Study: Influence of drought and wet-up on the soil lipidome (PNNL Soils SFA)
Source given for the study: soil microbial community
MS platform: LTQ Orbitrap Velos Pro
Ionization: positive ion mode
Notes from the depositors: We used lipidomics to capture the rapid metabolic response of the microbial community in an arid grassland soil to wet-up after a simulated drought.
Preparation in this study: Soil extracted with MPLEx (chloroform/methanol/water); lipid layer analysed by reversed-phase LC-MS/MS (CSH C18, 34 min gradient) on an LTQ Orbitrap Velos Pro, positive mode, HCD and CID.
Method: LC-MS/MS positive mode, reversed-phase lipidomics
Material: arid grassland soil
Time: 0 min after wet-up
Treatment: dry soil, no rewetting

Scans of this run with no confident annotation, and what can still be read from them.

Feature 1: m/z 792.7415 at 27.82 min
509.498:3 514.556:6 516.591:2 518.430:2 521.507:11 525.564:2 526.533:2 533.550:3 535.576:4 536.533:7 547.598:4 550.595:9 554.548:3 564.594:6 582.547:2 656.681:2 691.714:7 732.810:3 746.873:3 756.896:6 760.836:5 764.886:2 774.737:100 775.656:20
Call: Tentative composition C50H98NO5+.

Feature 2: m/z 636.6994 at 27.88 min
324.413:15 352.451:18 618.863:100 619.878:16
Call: Likely inorganic or metal-containing ion. This scan alone may not settle the call.

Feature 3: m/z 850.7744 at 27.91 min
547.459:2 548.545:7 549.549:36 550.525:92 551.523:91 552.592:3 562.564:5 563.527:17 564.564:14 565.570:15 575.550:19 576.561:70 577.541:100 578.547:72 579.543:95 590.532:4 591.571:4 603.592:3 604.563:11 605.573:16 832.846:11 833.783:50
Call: The ion is C53H102NO6+. What was isolated is the M+2 isotope of that ion.

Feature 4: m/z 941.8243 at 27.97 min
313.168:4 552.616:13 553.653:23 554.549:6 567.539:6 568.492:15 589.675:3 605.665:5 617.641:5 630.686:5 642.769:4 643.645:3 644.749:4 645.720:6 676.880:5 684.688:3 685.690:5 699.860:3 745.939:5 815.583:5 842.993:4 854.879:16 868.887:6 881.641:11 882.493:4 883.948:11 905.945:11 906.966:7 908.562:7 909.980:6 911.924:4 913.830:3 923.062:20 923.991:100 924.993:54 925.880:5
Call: Tentative composition C59H109N2O6+. This ion alone may not settle the call.

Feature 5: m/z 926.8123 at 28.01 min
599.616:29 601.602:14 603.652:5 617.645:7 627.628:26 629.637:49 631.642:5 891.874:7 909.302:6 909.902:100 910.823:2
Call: Tentative composition C59H108NO6+. This scan alone may not settle the call.

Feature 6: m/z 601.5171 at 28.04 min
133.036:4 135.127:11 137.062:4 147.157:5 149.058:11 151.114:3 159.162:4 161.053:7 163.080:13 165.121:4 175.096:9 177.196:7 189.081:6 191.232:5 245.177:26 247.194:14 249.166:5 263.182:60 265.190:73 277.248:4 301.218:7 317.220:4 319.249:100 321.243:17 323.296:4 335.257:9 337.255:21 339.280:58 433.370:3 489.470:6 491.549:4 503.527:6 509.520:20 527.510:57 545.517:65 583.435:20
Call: Tentative composition C39H69O4+. This scan alone may not settle the call. Some main peaks are unassigned, so the spectrum may be mixed.

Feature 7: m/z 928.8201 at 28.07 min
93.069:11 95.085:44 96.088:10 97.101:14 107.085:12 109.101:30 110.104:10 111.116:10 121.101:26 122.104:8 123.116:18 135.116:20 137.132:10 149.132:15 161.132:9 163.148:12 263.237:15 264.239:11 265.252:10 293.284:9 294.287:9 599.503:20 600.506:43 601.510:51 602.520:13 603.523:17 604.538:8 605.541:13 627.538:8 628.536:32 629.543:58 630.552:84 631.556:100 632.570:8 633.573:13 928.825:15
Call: The ion is C59H108NO6+. What was isolated is the M+2 isotope of that ion.

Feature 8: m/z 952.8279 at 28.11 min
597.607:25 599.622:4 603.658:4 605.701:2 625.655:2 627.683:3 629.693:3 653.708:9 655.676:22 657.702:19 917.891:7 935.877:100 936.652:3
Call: Tentative composition C61H110NO6+. This scan alone may not settle the call. Some main peaks are unassigned, so the spectrum may be mixed.

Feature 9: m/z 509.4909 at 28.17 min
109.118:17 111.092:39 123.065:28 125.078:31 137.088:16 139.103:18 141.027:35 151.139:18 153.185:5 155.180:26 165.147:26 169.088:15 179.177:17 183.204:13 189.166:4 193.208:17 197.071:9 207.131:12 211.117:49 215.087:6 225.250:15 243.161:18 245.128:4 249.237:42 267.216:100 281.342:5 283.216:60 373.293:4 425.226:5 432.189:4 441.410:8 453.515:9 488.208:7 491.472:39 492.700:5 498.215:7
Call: By mass alone: 155.180 C11H23+, 123.065 C4H11O4+. Formula: undetermined. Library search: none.

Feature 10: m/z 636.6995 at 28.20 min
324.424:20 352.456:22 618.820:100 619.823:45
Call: Likely inorganic or metal-containing ion. This scan alone may not settle the call.

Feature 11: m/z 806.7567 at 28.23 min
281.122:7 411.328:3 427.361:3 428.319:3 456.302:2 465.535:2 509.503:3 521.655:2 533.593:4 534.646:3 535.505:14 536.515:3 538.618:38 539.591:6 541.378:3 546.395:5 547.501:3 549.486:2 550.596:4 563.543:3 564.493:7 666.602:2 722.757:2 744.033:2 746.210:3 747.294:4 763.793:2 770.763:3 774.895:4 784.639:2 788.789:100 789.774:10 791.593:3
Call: Tentative composition C51H100NO5+.

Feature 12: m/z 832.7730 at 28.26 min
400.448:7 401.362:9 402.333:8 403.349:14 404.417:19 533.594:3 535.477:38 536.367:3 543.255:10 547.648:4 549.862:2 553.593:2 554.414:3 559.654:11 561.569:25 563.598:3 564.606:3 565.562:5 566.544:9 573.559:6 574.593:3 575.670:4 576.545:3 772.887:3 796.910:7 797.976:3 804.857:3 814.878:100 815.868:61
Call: Tentative composition C53H102NO5+. This scan alone may not settle the call.

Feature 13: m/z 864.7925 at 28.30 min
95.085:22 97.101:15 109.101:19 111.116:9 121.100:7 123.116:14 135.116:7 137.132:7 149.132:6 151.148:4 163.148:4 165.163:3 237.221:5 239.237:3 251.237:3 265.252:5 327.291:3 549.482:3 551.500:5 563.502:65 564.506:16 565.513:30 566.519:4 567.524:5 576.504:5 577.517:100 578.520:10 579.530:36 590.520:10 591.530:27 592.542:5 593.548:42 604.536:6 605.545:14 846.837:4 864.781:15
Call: By mass alone: 149.132 C11H17+, 137.132 C10H17+, 135.116 C10H15+, 123.116 C9H15+, 121.100 C9H13+, 111.116 C8H15+, 109.101 C8H13+, 97.101 C7H13+, 95.085 C7H11+. Formula: undetermined. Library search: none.

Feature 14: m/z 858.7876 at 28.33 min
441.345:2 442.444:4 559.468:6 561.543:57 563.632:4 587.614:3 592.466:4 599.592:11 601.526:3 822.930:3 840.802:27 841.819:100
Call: Tentative composition C55H104NO5+. This scan alone may not settle the call.

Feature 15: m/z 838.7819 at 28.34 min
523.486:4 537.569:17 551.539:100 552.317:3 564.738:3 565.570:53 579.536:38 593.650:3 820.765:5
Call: Tentative composition C52H104NO6+.
